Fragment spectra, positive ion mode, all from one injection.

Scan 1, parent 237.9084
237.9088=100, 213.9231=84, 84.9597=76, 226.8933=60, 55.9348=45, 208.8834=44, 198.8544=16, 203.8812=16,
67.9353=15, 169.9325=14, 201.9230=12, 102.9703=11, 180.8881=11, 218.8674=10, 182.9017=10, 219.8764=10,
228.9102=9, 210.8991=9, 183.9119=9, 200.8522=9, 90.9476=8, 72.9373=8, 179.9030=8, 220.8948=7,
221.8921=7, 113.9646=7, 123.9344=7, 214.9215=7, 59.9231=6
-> Reads as inorganic or metal-containing ion. (p = 0.80). Elutes at 726 s.

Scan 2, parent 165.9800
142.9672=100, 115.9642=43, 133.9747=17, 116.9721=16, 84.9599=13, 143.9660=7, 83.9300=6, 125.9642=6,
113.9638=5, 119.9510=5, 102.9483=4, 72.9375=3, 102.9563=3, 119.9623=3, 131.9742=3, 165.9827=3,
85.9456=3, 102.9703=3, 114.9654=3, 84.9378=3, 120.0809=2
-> Reads as inorganic or metal-containing ion. (p = 0.80). Elutes at 727 s.

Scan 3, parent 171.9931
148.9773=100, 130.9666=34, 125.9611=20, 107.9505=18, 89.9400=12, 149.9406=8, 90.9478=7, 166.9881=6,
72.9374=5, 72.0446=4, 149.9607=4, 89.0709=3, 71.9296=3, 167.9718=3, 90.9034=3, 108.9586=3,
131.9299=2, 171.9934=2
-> Reads as inorganic or metal-containing ion. (p = 0.80). Elutes at 735 s.

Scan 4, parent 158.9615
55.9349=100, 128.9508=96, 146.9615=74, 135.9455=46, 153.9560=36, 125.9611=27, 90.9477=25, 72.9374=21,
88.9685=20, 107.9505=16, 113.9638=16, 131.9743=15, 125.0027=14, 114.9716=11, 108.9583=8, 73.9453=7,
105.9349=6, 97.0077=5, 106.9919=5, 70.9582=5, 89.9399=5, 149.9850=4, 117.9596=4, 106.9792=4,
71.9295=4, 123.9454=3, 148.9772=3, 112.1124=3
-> Reads as inorganic or metal-containing ion. (p = 0.80). Elutes at 743 s.

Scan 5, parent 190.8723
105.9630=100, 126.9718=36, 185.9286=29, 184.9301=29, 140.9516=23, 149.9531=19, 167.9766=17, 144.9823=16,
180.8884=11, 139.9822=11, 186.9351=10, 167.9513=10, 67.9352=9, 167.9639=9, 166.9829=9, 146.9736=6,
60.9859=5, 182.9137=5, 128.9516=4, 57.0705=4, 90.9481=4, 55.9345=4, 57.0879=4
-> Reads as inorganic or metal-containing ion. (p = 0.80). Elutes at 722 s.

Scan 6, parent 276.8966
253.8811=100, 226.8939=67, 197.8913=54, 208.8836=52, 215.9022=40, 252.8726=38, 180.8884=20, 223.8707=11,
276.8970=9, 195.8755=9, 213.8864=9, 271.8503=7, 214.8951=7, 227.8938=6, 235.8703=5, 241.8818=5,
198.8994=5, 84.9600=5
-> Reads as inorganic or metal-containing ion. (p = 0.80). Elutes at 743 s.

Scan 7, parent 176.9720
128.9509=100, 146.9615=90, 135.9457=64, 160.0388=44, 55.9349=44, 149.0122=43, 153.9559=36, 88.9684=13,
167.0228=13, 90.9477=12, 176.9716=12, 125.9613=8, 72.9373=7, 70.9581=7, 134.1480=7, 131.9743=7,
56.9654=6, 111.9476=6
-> Reads as inorganic or metal-containing ion. (p = 0.80). Elutes at 748 s.

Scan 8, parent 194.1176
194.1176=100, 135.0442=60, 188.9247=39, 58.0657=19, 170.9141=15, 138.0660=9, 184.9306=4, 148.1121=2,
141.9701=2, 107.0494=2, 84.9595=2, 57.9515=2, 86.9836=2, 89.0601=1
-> Losses from the precursor: C3H9N to 135.0442. Peaks explained: 135.0442 C8H7O2+, 58.0657 C3H8N+. [M]+ of C11H16NO2; a weak lead is (4-carboxyphenyl)methyl-trimethylazanium, C[N+](C)(C)Cc1ccc(C(=O)O)cc1 or something close to it. (p = 0.51). Elutes at 747 s.
Possible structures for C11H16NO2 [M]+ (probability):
- (4-carboxyphenyl)methyl-trimethylazanium, C[N+](C)(C)Cc1ccc(C(=O)O)cc1 (39%)
- (3-carboxyphenyl)methyl-trimethylazanium, C[N+](C)(C)Cc1cccc(C(=O)O)c1 (3%)
- none of these (58%)

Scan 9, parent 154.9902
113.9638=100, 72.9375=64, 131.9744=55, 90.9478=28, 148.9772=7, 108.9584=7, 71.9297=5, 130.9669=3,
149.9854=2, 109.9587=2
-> Reads as inorganic or metal-containing ion. (p = 0.80). Elutes at 739 s.

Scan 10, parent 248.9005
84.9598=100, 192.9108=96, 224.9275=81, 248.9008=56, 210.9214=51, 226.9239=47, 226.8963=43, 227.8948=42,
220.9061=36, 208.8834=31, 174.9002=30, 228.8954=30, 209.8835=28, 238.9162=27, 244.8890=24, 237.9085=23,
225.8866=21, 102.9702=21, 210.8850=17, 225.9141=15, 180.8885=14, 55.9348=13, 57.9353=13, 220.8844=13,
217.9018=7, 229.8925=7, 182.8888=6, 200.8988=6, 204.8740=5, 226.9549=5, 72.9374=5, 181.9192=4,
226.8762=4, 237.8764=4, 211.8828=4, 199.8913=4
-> Reads as inorganic or metal-containing ion. (p = 0.80). Elutes at 726 s.

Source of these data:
MS platform: Q Exactive
Run type: blank
Method: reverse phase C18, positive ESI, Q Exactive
Title: ABX 3D Mouse Plates 1-16
Accession: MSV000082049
